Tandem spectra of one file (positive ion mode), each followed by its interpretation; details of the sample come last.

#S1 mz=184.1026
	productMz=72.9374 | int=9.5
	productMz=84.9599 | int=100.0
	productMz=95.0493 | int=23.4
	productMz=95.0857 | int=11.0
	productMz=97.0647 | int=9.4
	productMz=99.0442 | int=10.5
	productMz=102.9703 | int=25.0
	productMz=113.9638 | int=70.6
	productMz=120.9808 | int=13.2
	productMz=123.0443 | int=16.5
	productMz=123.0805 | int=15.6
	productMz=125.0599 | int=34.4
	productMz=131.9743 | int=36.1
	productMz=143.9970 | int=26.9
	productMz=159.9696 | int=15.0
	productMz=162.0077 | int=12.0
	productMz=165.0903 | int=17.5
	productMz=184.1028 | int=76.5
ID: Best ion formula, uncertain: C6H11N6O+. What was isolated is the M+1 isotope of that ion. Elutes at 1.0 min.

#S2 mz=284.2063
	productMz=89.0598 | int=77.5 | ann=C4H9O2+ (loss of C8H21NO4)
	productMz=133.0860 | int=60.2
	productMz=177.1121 | int=9.4
	productMz=195.1227 | int=3.5
	productMz=215.0587 | int=10.1
	productMz=239.1492 | int=100.0 | ann=C10H23O6+ (loss of C2H7N)
	productMz=243.0534 | int=7.5
ID: Ion C12H30NO6+, likely [M+NH4]+ of C12H26O6; structure open. Class: Organooxygen compounds. Elutes at 1.0 min.
Possible structures for C12H26O6 [M+NH4]+ (probability): 3,6,9,12,15-Pentaoxaheptadecan-1-ol, CCOCCOCCOCCOCCOCCO: 0.30; something else: 0.70

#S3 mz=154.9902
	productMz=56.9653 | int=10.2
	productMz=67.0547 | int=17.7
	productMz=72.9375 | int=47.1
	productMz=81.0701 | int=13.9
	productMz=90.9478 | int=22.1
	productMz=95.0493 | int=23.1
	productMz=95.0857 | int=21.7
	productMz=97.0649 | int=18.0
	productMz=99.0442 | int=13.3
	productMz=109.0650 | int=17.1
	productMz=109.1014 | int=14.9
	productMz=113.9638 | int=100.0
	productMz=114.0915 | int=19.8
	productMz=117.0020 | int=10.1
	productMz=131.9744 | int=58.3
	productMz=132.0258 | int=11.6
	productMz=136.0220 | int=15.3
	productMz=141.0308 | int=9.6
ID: Reads as iron adduct ion (FeC4H7N2O+). Elutes at 1.1 min.

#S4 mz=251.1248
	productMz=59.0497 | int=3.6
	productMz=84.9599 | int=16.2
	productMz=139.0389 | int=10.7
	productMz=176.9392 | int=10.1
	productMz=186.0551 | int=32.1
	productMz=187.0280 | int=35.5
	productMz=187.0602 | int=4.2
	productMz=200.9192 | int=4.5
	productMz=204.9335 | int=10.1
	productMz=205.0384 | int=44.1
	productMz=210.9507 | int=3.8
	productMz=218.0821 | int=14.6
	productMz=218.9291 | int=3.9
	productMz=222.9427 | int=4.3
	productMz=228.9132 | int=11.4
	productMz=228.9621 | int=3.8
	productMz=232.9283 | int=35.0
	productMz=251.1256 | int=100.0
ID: Best ion formula, uncertain: C12H20NaO4+. This ion alone may not settle the call. Much of the strong signal is not assigned to this ion. Elutes at 1.1 min.

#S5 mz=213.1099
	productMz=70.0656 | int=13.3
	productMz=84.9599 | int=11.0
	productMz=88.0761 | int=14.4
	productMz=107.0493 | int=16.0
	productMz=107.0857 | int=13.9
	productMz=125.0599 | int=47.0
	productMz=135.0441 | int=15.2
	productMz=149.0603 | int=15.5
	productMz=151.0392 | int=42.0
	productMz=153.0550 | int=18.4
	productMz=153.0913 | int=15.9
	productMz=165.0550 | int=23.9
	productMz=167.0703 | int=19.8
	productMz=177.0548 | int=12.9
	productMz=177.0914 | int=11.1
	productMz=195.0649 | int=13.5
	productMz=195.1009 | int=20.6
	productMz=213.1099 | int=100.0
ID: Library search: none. No confident formula. Fragments with one fitting formula: 153.0550 C8H9O3+, 88.0761 C4H10NO+, 70.0656 C4H8N+. Elutes at 1.1 min.

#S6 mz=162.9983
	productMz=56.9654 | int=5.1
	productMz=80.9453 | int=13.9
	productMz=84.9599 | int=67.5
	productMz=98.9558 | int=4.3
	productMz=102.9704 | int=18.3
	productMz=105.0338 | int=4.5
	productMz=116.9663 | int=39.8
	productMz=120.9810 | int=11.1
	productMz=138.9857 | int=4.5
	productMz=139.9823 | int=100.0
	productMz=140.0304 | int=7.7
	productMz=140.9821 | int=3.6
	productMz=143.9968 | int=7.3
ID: Reads as inorganic or metal-containing ion. This scan alone may not settle the call. Elutes at 1.1 min.

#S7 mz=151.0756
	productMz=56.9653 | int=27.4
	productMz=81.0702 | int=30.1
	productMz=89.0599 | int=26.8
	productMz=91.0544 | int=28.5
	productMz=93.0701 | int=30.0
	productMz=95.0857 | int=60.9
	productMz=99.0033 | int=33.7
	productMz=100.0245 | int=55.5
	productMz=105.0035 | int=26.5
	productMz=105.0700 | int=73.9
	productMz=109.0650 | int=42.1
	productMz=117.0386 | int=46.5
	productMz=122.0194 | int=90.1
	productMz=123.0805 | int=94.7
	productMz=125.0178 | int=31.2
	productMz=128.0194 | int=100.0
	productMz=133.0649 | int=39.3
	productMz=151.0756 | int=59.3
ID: Ion C9H11O2+, likely [M+H]+ of C9H10O2; structure open. Elutes at 1.1 min.

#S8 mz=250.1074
	productMz=82.0655 | int=11.2 | ann=C5H8N+ (loss of C8H8O4)
	productMz=84.9598 | int=14.9
	productMz=107.0859 | int=4.1 | ann=C8H11+ (loss of C5H5NO4)
	productMz=111.0805 | int=4.1 | ann=C7H11O+ (loss of C6H5NO3)
	productMz=158.0599 | int=15.4 | ann=C10H8NO+ (loss of C3H8O3)
	productMz=169.0499 | int=15.0 | ann=C8H9O4+ (loss of C5H7N)
	productMz=176.9387 | int=5.4
	productMz=186.0552 | int=100.0 | ann=C11H8NO2+ (loss of C2H8O2)
	productMz=190.0854 | int=4.5 | ann=C11H12NO2+ (loss of C2H4O2)
	productMz=203.0585 | int=11.9 | ann=C11H9NO3+•
	productMz=204.9332 | int=15.6
	productMz=214.9193 | int=4.1
	productMz=218.0814 | int=49.3 | ann=C12H12NO3+ (loss of CH4O)
	productMz=222.9436 | int=5.5
	productMz=226.9215 | int=4.7
	productMz=227.0215 | int=4.8
	productMz=232.9281 | int=40.0
	productMz=250.1069 | int=11.4 | ann=C13H16NO4+ precursor
ID: Ion C13H16NO4+, likely [M+H]+ of C13H15NO4; structure open. Elutes at 1.2 min.

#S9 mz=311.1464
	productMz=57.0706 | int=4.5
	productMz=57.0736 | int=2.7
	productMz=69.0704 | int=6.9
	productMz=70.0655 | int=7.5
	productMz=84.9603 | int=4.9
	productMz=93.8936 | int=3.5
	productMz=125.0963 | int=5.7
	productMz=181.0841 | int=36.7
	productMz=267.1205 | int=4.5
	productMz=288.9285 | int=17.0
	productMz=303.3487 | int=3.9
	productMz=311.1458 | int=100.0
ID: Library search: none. No confident formula. Fragments with one fitting formula: 70.0655 C4H8N+, 69.0704 C5H9+, 57.0706 C4H9+. Elutes at 1.2 min.

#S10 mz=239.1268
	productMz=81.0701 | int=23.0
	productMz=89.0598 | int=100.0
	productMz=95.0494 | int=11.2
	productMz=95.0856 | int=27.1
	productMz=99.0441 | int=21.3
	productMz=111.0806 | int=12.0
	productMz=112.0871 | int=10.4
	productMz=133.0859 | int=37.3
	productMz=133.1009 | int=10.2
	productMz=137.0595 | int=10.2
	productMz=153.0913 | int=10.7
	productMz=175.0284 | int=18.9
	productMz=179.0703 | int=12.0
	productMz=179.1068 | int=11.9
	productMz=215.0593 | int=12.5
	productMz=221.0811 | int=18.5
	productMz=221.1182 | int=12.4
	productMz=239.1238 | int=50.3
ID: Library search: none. Candidate ion formulas, none certain: C13H19O4+, score 0.73. The first would be C13H18O4 as [M+H]+. Assuming C13H19O4+: assigned ions: 221.1182 C13H17O3+, 179.1068 C11H15O2+, 179.0703 C10H11O3+, 153.0913 C9H13O2+, 137.0595 C8H9O2+, 111.0806 C7H11O+, 99.0441 C5H7O2+, 95.0856 C7H11+, 95.0494 C6H7O+, 89.0598 C4H9O2+, 81.0701 C6H9+. Losses from the precursor: C2H4O2 to 179.1068. Elutes at 1.2 min.

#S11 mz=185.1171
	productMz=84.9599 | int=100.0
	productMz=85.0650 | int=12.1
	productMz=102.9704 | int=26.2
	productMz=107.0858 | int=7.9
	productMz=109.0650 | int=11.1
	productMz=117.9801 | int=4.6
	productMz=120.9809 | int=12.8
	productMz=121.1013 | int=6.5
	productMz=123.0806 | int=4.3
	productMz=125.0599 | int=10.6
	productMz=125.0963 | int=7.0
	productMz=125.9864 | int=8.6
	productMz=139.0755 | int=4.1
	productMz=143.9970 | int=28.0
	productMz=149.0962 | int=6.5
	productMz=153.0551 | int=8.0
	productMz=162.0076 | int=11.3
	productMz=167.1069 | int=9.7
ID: Ion C10H17O3+, likely [M+H]+ of C10H16O3; structure open. Much of the strong signal is not assigned to this ion. Elutes at 1.2 min.

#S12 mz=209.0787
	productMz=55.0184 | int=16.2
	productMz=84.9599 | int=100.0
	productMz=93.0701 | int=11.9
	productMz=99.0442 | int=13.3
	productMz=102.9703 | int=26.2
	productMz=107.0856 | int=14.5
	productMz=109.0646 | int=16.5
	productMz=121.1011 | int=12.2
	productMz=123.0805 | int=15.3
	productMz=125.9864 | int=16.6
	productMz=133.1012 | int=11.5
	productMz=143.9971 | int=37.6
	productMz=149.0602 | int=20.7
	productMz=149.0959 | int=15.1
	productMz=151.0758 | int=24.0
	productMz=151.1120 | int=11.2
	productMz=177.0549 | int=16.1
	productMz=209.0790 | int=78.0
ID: Ion formula C9H14NaO4+; adduct and structure open. This ion alone may not settle the call. Elutes at 1.2 min.

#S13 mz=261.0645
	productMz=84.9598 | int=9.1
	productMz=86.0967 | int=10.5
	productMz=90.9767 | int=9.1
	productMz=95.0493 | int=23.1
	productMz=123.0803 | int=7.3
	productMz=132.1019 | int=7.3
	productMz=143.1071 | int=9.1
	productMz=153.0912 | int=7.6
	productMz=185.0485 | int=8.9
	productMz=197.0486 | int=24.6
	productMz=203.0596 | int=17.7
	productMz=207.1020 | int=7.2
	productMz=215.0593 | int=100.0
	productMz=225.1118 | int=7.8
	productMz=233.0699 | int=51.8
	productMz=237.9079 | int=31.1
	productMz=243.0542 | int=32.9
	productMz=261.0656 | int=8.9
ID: Reads as metal adduct ion. Elutes at 1.2 min.

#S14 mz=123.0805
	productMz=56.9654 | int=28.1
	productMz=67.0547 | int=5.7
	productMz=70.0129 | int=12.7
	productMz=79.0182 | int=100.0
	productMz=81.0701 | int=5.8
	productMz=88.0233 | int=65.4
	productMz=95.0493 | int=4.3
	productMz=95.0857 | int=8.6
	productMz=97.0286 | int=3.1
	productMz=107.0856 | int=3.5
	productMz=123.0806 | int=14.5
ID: Ion C8H11O+, likely [M+H]+ of C8H10O; structure open. Elutes at 1.2 min.

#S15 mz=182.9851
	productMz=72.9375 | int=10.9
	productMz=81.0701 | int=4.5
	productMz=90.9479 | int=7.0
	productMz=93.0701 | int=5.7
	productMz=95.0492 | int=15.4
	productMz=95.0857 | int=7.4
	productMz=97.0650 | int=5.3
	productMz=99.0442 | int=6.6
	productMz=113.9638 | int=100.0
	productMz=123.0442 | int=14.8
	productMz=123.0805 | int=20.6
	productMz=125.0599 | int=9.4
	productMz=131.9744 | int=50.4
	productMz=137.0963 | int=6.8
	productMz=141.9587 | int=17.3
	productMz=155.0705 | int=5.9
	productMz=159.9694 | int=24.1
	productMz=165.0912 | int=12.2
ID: Reads as iron adduct ion (FeC5H7N2O2+). This scan alone may not settle the call. Elutes at 1.2 min.

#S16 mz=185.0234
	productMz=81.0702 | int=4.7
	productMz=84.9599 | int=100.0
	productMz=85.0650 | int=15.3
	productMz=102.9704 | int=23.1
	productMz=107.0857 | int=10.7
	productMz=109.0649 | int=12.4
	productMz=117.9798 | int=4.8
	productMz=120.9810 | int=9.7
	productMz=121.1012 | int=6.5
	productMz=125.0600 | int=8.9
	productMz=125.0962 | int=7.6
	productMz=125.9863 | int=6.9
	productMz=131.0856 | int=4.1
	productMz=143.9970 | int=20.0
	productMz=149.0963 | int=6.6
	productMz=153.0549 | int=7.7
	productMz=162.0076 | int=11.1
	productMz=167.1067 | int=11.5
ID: Reads as calcium adduct ion (CaC6H8N3Na+). Elutes at 1.2 min.

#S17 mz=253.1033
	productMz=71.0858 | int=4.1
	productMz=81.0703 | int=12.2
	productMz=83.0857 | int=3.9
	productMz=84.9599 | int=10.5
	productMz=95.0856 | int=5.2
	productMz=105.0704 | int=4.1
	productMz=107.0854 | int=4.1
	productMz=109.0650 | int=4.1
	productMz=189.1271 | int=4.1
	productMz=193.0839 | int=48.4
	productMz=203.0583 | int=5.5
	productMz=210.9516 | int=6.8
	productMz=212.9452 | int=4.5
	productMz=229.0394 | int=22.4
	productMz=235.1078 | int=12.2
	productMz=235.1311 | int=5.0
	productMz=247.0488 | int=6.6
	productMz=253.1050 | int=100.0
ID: Ion formula C11H18NaO5+; adduct and structure open. This scan alone may not settle the call. Elutes at 1.3 min.

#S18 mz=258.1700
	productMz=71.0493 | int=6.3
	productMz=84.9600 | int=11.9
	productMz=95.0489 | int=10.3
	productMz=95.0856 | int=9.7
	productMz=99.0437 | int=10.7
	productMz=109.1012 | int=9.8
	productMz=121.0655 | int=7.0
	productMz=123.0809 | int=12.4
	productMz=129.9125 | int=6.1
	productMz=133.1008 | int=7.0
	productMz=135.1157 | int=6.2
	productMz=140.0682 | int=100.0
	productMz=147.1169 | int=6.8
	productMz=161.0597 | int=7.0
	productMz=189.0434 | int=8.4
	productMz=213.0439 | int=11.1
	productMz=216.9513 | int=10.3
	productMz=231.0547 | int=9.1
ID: Best ion formula, uncertain: C13H24NO4+. This scan alone may not settle the call. Elutes at 1.3 min.

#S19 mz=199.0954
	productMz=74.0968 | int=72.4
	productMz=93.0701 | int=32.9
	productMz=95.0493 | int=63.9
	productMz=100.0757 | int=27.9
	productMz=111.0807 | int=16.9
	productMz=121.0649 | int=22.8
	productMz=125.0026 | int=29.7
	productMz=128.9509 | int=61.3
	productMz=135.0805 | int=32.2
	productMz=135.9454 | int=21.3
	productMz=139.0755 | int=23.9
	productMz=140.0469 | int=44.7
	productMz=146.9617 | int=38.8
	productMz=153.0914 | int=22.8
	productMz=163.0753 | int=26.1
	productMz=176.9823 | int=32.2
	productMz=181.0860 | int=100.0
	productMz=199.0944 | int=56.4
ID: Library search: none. No confident formula. Losses from the precursor: H2O to 181.0860, 2 H2O to 163.0753, C2H4O2 to 139.0755, CH2O2 + H2O to 135.0805. Fragments with one fitting formula: 111.0807 C7H11O+, 95.0493 C6H7O+, 93.0701 C7H9+. Elutes at 1.3 min.

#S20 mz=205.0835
	productMz=84.9597 | int=4.4
	productMz=95.0856 | int=4.2 | ann=C7H11+ (loss of C3H3NaO3)
	productMz=109.0648 | int=4.7 | ann=C7H9O+ (loss of C3H5NaO2)
	productMz=114.0550 | int=10.3
	productMz=123.0802 | int=9.5
	productMz=128.9508 | int=10.2
	productMz=137.0598 | int=12.6 | ann=C8H9O2+ (loss of C2H5NaO)
	productMz=139.9822 | int=5.5
	productMz=146.9610 | int=4.8
	productMz=147.0419 | int=97.5 | ann=C7H8NaO2+ (loss of C3H6O)
	productMz=149.0237 | int=4.4
	productMz=151.0760 | int=13.1 | ann=C9H11O2+ (loss of CH3NaO)
	productMz=163.0023 | int=5.8
	productMz=163.9398 | int=20.3
	productMz=169.0865 | int=18.2 | ann=C9H13O3+ (loss of CHNa)
	productMz=181.9508 | int=14.6
	productMz=190.0739 | int=4.1
	productMz=205.0832 | int=100.0 | ann=C10H14NaO3+ precursor
ID: Best ion formula, uncertain: C10H14NaO3+. Elutes at 1.3 min.

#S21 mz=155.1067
	productMz=67.0547 | int=29.8 | ann=C5H7+ (loss of C4H8O2)
	productMz=71.0495 | int=10.3 | ann=C4H7O+ (loss of C5H8O)
	productMz=72.9375 | int=51.8
	productMz=81.0702 | int=26.0 | ann=C6H9+ (loss of C3H6O2)
	productMz=90.9478 | int=22.5
	productMz=93.0701 | int=10.4 | ann=C7H9+ (loss of C2H6O2)
	productMz=95.0493 | int=31.0 | ann=C6H7O+ (loss of C3H8O)
	productMz=95.0857 | int=24.9 | ann=C7H11+ (loss of C2H4O2)
	productMz=97.0649 | int=29.2 | ann=C6H9O+ (loss of C3H6O)
	productMz=99.0442 | int=19.1 | ann=C5H7O2+ (loss of C4H8)
	productMz=109.0649 | int=24.5 | ann=C7H9O+ (loss of C2H6O)
	productMz=109.1012 | int=16.7 | ann=C8H13+ (loss of CH2O2)
	productMz=111.0443 | int=21.4 | ann=C6H7O2+ (loss of C3H8)
	productMz=113.9638 | int=100.0
	productMz=127.0756 | int=12.4 | ann=C7H11O2+ (loss of C2H4)
	productMz=131.9744 | int=60.9
	productMz=137.0598 | int=12.7
	productMz=155.1069 | int=30.1 | ann=C9H15O2+ precursor
ID: Ion C9H15O2+, likely [M+H]+ of C9H14O2; structure open. Elutes at 1.3 min.

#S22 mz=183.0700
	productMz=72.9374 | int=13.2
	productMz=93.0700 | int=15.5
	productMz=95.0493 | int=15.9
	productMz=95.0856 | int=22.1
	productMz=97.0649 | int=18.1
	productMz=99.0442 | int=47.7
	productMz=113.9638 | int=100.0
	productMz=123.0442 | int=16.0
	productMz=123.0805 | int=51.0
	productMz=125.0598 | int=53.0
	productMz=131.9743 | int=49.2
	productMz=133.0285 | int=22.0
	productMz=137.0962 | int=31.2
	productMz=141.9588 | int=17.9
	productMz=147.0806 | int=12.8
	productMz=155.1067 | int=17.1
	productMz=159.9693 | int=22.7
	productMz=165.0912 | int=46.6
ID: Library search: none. No confident formula. Fragments with one fitting formula: 95.0856 C7H11+, 93.0700 C7H9+. Elutes at 1.3 min.

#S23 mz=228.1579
	productMz=70.0656 | int=11.3
	productMz=71.0495 | int=12.2 | ann=C4H7O+ (loss of C8H15NO2)
	productMz=81.0703 | int=11.9 | ann=C6H9+ (loss of C6H13NO3)
	productMz=85.0650 | int=11.2 | ann=C5H9O+ (loss of C7H13NO2)
	productMz=95.0493 | int=12.0 | ann=C6H7O+ (loss of C6H15NO2)
	productMz=95.0857 | int=12.0 | ann=C7H11+ (loss of C5H11NO3)
	productMz=99.0441 | int=11.1 | ann=C5H7O2+ (loss of C7H15NO)
	productMz=107.0857 | int=14.0 | ann=C8H11+ (loss of C4H11NO3)
	productMz=109.0649 | int=19.1 | ann=C7H9O+ (loss of C5H13NO2)
	productMz=109.1014 | int=22.6 | ann=C8H13+ (loss of C4H9NO3)
	productMz=123.0806 | int=100.0
	productMz=149.0961 | int=13.7 | ann=C10H13O+ (loss of C2H9NO2)
	productMz=151.0752 | int=16.8 | ann=C9H11O2+ (loss of C3H11NO)
	productMz=163.9405 | int=20.3
	productMz=165.0914 | int=58.5 | ann=C10H13O2+ (loss of C2H9NO)
	productMz=181.0501 | int=12.0
	productMz=181.9509 | int=13.5
	productMz=183.1018 | int=12.2 | ann=C10H15O3+ (loss of C2H7N)
ID: Ion C12H22NO3+, likely [M+NH4]+ of C12H18O3; structure open. Elutes at 1.3 min.

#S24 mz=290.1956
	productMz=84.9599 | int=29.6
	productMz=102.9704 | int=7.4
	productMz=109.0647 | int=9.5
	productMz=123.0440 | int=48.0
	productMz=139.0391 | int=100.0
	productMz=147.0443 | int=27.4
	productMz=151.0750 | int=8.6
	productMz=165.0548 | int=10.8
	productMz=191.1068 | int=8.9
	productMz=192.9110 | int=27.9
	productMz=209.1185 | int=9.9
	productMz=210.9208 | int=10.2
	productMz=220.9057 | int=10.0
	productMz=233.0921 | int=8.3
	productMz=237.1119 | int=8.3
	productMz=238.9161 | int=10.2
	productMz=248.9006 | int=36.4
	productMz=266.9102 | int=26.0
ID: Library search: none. No confident formula. Elutes at 1.4 min.

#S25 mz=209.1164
	productMz=81.0701 | int=10.9 | ann=C6H9+ (loss of C6H8O3)
	productMz=84.9598 | int=100.0
	productMz=93.0700 | int=10.0 | ann=C7H9+ (loss of C5H8O3)
	productMz=99.0443 | int=14.6 | ann=C5H7O2+ (loss of C7H10O)
	productMz=102.9704 | int=23.4
	productMz=107.0855 | int=16.1 | ann=C8H11+ (loss of C4H6O3)
	productMz=109.0649 | int=27.6 | ann=C7H9O+ (loss of C5H8O2)
	productMz=121.0646 | int=11.8 | ann=C8H9O+ (loss of C4H8O2)
	productMz=121.1013 | int=11.8
	productMz=123.0805 | int=14.9
	productMz=125.9864 | int=11.5
	productMz=131.0857 | int=13.9 | ann=C10H11+ (loss of C2H6O3)
	productMz=143.9970 | int=33.3
	productMz=149.0600 | int=25.6 | ann=C9H9O2+ (loss of C3H8O)
	productMz=149.0963 | int=25.8 | ann=C10H13O+ (loss of C2H4O2)
	productMz=151.0755 | int=20.5 | ann=C9H11O2+ (loss of C3H6O)
	productMz=177.0549 | int=13.8
	productMz=191.1055 | int=14.7
ID: Best ion formula, uncertain: C12H17O3+. Elutes at 1.4 min.

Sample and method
Organism: Homo sapiens
MS platform: Q Exactive
This injection: clinical group: healthy; method: C18 positive ESI, Q Exactive; material: arm skin; extract: ethanol-water (9:1)
Data set: Amerindians UrbanizationGradient
Keywords: feces, urine, skin, urban
Accession: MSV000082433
